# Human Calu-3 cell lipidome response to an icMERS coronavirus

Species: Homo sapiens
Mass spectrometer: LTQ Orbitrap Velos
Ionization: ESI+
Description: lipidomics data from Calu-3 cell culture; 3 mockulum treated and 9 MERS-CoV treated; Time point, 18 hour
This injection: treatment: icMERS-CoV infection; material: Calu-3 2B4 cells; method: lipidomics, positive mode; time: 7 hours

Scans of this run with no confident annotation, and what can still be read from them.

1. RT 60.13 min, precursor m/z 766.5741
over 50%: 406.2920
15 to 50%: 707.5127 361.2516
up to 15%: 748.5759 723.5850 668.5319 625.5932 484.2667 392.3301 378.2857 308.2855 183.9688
Ion formula probably C44H81NO7P+. A better scan would help confirm this.

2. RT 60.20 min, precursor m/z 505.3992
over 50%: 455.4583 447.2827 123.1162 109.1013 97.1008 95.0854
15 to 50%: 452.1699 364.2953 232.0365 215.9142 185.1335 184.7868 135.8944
Ion formula probably C30H53N2O4+.

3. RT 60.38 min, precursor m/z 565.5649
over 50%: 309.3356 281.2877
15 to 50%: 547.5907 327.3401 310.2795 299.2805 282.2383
The ion is C36H73N2O2+. A better scan would help confirm this. Much of the strong signal is not assigned to this ion.

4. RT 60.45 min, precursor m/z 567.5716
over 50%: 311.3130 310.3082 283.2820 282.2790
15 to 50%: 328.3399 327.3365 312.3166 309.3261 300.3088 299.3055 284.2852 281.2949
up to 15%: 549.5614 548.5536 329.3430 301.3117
The ion is C36H73N2O2+. What was isolated is the M+2 isotope of that ion.

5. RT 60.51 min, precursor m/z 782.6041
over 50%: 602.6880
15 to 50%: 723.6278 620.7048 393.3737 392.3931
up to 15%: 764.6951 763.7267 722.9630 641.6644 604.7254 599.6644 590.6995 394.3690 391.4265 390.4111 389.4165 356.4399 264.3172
Ion formula probably C45H85NO7P+. A better scan would help confirm this. Much of the strong signal is not assigned to this ion.

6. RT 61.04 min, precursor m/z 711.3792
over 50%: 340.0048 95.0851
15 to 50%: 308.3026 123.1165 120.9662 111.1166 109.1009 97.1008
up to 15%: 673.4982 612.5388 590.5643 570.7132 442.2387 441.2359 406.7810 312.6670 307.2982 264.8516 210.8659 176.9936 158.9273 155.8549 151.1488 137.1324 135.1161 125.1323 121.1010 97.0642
Fragments with one fitting formula: 137.1324 C10H17+, 135.1161 C10H15+, 125.1323 C9H17+, 123.1165 C9H15+, 121.1010 C9H13+, 111.1166 C8H15+, 109.1009 C8H13+, 97.1008 C7H13+, 95.0851 C7H11+.

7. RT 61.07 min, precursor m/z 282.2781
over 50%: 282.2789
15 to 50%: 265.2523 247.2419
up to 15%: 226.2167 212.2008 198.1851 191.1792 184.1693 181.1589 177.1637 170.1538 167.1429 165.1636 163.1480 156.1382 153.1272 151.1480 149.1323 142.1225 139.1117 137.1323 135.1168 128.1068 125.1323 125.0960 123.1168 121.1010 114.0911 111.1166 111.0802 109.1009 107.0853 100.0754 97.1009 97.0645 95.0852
Tentatively the lipid FA 18:1 amide (C18H35NO, [M+H]+).
Annotated peaks: 95.0852: C7H11+; 97.0645: C6H9O+; 97.1009: C7H13+; 100.0754: C5H10NO+; 107.0853: C8H11+; 109.1009: C8H13+; 111.0802: C7H11O+; 111.1166: C8H15+; 114.0911: C6H12NO+; 121.1010: C9H13+; 123.1168: C9H15+; 125.0960: C8H13O+; 125.1323: C9H17+; 128.1068: C7H14NO+; 135.1168: C10H15+; 137.1323: C10H17+; 139.1117: C9H15O+; 142.1225: C8H16NO+; 149.1323: C11H17+; 151.1480: C11H19+; 153.1272: C10H17O+; 156.1382: C9H18NO+; 165.1636: C12H21+; 167.1429: C11H19O+; 170.1538: C10H20NO+; 181.1589: C12H21O+; 184.1693: C11H22NO+; 198.1851: C12H24NO+; 212.2008: C13H26NO+; 226.2167: C14H28NO+; 247.2419: C18H31+; 265.2523: C18H33O+; 282.2789: C18H36NO+ precursor

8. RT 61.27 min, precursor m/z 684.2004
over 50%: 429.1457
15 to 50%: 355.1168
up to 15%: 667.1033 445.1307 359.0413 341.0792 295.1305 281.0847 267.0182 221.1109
Reads as siloxane background ion. A better scan would help confirm this.

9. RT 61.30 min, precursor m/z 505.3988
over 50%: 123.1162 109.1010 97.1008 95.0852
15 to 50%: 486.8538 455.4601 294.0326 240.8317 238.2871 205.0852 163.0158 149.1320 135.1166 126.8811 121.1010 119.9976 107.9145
Fragments with one fitting formula: 149.1320 C11H17+, 135.1166 C10H15+, 123.1162 C9H15+, 121.1010 C9H13+, 109.1010 C8H13+, 97.1008 C7H13+, 95.0852 C7H11+. Ranked ion formulas (unconfirmed): C30H53N2O4+ (57% of fragment height); C28H58O5P+ (66% of fragment height).

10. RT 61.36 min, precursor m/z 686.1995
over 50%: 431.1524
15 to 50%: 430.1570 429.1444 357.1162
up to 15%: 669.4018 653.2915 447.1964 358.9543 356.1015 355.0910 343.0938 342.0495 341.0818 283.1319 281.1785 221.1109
Reads as siloxane background ion. A better scan would help confirm this.

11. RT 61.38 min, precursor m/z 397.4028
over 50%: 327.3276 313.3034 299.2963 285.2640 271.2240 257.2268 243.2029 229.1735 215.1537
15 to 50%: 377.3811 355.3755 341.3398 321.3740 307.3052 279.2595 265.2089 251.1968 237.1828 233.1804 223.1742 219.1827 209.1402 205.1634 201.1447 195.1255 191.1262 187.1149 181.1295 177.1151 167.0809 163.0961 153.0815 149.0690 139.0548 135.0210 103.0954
Ion formula probably C26H53O2+. Much of the strong signal is not assigned to this ion.

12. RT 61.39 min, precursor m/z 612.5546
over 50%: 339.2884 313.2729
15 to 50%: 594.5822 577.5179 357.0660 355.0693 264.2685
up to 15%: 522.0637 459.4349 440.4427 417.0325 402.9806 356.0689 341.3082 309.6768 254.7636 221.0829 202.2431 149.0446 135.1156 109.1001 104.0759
Ion formula probably C37H74NO5+. Class: Glycerolipids. A better scan would help confirm this.
Annotated peaks: 109.1001: C8H13+; 149.0446: C5H9O5+; 264.2685: C18H34N+; 313.2729: C19H37O3+; 339.2884: C21H39O3+; 577.5179: C37H69O4+

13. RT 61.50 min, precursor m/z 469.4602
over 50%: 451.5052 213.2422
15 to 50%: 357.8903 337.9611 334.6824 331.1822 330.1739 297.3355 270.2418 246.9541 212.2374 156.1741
Ion formula probably C30H61O3+. This ion alone may not settle the call.

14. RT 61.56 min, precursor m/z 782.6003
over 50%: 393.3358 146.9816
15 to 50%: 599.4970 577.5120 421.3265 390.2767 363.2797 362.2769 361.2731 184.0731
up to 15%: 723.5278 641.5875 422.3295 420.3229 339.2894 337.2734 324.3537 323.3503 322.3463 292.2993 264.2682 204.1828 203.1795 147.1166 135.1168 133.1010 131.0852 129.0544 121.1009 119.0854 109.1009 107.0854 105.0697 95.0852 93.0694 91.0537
Ion formula probably C45H85NO7P+. A better scan would help confirm this.
Annotated peaks: 91.0537: C7H7+; 93.0694: C7H9+; 95.0852: C7H11+; 105.0697: C8H9+; 107.0854: C8H11+; 109.1009: C8H13+; 119.0854: C9H11+; 121.1009: C9H13+; 129.0544: C6H9O3+; 131.0852: C10H11+; 133.1010: C10H13+; 135.1168: C10H15+; 147.1166: C11H15+; 184.0731: C5H15NO4P+; 203.1795: C15H23+; 264.2682: C18H34N+; 292.2993: C20H38N+; 322.3463: C22H44N+; 337.2734: C21H37O3+; 339.2894: C21H39O3+; 361.2731: C23H37O3+; 393.3358: C25H45O3+; 420.3229: C22H47NO4P+; 641.5875: C43H77O3+; 723.5278: C42H76O7P+

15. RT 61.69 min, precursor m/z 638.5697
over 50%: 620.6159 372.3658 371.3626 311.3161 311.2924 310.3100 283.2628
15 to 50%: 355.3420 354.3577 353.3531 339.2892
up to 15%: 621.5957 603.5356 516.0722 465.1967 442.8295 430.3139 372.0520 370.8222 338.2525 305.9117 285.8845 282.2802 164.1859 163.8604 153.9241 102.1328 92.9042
The ion is C39H76NO5+.

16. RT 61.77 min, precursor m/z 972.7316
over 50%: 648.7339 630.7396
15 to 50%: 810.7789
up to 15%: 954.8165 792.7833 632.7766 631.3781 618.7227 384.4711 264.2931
The ion is C54H102NO13+. A better scan would help confirm this.
